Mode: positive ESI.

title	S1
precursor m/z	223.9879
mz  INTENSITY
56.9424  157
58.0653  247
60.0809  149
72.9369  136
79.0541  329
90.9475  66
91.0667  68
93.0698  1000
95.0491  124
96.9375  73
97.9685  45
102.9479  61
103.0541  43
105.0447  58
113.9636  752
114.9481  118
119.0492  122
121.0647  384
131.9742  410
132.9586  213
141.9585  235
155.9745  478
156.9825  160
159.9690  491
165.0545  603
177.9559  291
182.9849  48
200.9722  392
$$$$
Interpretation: Reads as inorganic or metal-containing ion. Eluted at 514 s.

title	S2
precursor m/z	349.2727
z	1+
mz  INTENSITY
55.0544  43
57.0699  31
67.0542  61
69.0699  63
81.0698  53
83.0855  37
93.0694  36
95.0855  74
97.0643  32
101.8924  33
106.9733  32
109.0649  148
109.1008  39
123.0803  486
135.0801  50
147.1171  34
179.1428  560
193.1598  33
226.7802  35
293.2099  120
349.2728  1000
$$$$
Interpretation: Tentatively 12,15-Epoxy-13,14-dimethyleicosa-10,12,14-trienoic acid, CCCCCc1oc(C=CCCCCCCCCC(=O)O)c(C)c1C or a related isomer (C22H36O3, [M+H]+). Eluted at 515 s.
Structure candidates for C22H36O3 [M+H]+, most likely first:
12,15-Epoxy-13,14-dimethyleicosa-10,12,14-trienoic acid, CCCCCc1oc(C=CCCCCCCCCC(=O)O)c(C)c1C, p=54%
other, p=46%
Peak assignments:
m/z 349.2728 C22H37O3+ precursor
m/z 293.2099 C18H29O3+ loss of C4H8
m/z 179.1428 C12H19O+
m/z 147.1171 C11H15+
m/z 135.0801 C9H11O+
m/z 123.0803 C8H11O+
m/z 109.1008 C8H13+
m/z 109.0649 C7H9O+
m/z 97.0643 C6H9O+
m/z 95.0855 C7H11+
m/z 93.0694 C7H9+
m/z 83.0855 C6H11+
m/z 81.0698 C6H9+
m/z 69.0699 C5H9+
m/z 67.0542 C5H7+
m/z 57.0699 C4H9+
m/z 55.0544 C4H7+

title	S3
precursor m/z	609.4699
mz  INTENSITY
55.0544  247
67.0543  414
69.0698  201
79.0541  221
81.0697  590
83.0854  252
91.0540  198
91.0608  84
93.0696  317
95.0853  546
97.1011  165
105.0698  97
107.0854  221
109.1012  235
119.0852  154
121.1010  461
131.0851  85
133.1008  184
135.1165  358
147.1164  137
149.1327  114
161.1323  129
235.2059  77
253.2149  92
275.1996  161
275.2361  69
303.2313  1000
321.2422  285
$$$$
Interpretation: Candidate ion formulas, none certain: C36H65O7+ (100% of fragment height). If right, neutral C36H64O7, [M+H]+. If C36H65O7+: assigned ions: 321.2422 C20H33O3+, 303.2313 C20H31O2+, 275.2361 C19H31O+, 275.1996 C18H27O2+, 253.2149 C16H29O2+, 235.2059 C16H27O+, 161.1323 C12H17+, 149.1327 C11H17+, 147.1164 C11H15+, 135.1165 C10H15+, 133.1008 C10H13+, 131.0851 C10H11+, 121.1010 C9H13+, 119.0852 C9H11+, 109.1012 C8H13+, 107.0854 C8H11+, 105.0698 C8H9+, 97.1011 C7H13+, 95.0853 C7H11+, 93.0696 C7H9+, 91.0540 C7H7+, 83.0854 C6H11+, 81.0697 C6H9+, 79.0541 C6H7+, 69.0698 C5H9+, 67.0543 C5H7+, 55.0544 C4H7+. Eluted at 515 s.

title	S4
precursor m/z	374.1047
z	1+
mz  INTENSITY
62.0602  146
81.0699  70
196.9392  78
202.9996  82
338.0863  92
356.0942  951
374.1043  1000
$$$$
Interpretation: Likely formula C13H21NO10 ([M+Na]+, ion C13H21NNaO10+). Class: Organooxygen compounds. This scan alone may not settle the call. Eluted at 515 s.
Structure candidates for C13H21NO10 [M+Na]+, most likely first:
N-Acetyl-9-O-acetylneuraminic acid, CC(=O)NC1C(O)CC(O)(C(=O)O)OC1C(O)C(O)COC(C)=O, p=29%
CC(=O)NC1C(O)CC(O)(C(=O)O)OC1C(O)C(O)C(O)C(C)=O, p=9%
CC(=O)NC1C(O)CC(O)(C(=O)O)OC1C(O)C(CO)OC(C)=O, p=6%
CC(=O)NC1C(C(O)C(O)CO)OC(O)(C(=O)O)CC1(O)C(C)=O, p=5%
CC(=O)N(C(C)=O)C1C(O)CC(O)(C(=O)O)OC1C(O)C(O)CO, p=5%
other, p=46%
Peak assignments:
m/z 374.1043 C13H21NNaO10+ precursor
m/z 356.0942 C13H19NNaO9+ loss of H2O
m/z 81.0699 C6H9+
m/z 62.0602 C2H8NO+

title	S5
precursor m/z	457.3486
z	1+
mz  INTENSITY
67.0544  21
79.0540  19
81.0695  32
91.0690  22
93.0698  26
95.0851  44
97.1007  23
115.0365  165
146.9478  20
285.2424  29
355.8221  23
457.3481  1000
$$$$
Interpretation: Likely formula C24H50O6 ([M+Na]+, ion C24H50NaO6+). This ion alone may not settle the call. Eluted at 517 s.
Peak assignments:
m/z 457.3481 C24H50NaO6+ precursor
m/z 285.2424 C17H33O3+
m/z 115.0365 C3H8NaO3+
m/z 97.1007 C7H13+
m/z 95.0851 C7H11+
m/z 93.0698 C7H9+
m/z 81.0695 C6H9+
m/z 79.0540 C6H7+
m/z 67.0544 C5H7+

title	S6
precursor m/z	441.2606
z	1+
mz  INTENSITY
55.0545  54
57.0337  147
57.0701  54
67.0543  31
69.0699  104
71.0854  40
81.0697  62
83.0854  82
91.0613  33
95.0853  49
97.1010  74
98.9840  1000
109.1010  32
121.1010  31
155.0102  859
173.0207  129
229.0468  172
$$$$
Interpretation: Tentatively the lipid LPG O-14:1 (C20H41O8P, [M+H]+). Eluted at 518 s.
Peak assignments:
m/z 229.0468 C6H14O7P+
m/z 173.0207 C3H10O6P+
m/z 155.0102 C3H8O5P+
m/z 98.9840 H4O4P+
m/z 97.1010 C7H13+
m/z 95.0853 C7H11+
m/z 83.0854 C6H11+
m/z 81.0697 C6H9+
m/z 71.0854 C5H11+
m/z 69.0699 C5H9+
m/z 57.0701 C4H9+
m/z 57.0337 C3H5O+
m/z 55.0545 C4H7+

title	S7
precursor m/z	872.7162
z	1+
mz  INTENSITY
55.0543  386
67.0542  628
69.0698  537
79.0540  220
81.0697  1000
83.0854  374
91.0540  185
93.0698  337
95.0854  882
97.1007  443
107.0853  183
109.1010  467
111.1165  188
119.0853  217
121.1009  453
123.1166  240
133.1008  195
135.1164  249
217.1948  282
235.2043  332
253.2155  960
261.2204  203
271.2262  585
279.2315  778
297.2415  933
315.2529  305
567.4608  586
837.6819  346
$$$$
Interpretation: Ion formula probably C50H98NO10+. Eluted at 518 s.
Peak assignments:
m/z 837.6819 C50H93O9+ loss of H2O + NH3
m/z 567.4608 C34H63O6+
m/z 315.2529 C18H35O4+
m/z 297.2415 C18H33O3+
m/z 279.2315 C18H31O2+
m/z 271.2262 C16H31O3+
m/z 261.2204 C18H29O+
m/z 253.2155 C16H29O2+
m/z 235.2043 C16H27O+
m/z 217.1948 C16H25+
m/z 135.1164 C10H15+
m/z 133.1008 C10H13+
m/z 123.1166 C9H15+
m/z 121.1009 C9H13+
m/z 119.0853 C9H11+
m/z 111.1165 C8H15+
m/z 109.1010 C8H13+
m/z 107.0853 C8H11+
m/z 97.1007 C7H13+
m/z 95.0854 C7H11+
m/z 93.0698 C7H9+
m/z 91.0540 C7H7+
m/z 83.0854 C6H11+
m/z 81.0697 C6H9+
m/z 79.0540 C6H7+
m/z 69.0698 C5H9+
m/z 67.0542 C5H7+
m/z 55.0543 C4H7+

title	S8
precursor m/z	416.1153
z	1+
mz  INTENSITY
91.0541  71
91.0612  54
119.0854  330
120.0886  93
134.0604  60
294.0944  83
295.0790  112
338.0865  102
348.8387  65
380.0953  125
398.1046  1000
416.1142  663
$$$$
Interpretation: Likely formula C15H23NO11 ([M+Na]+, ion C15H23NNaO11+). This ion alone may not settle the call. Eluted at 518 s.
Peak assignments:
m/z 416.1142 C15H23NNaO11+ precursor
m/z 398.1046 C15H21NNaO10+ loss of H2O
m/z 338.0865 C15H16NO8+ loss of H7NaO3
m/z 295.0790 C12H16NaO7+
m/z 294.0944 C12H17NNaO6+
m/z 134.0604 C8H8NO+
m/z 119.0854 C9H11+
m/z 91.0541 C7H7+

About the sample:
Species: Mus musculus
Instrument: Q Exactive
Material: feces
Extract: 70% methanol
Genotype: wild type
Data set: BAAT knockout mouse metabolome
Accession: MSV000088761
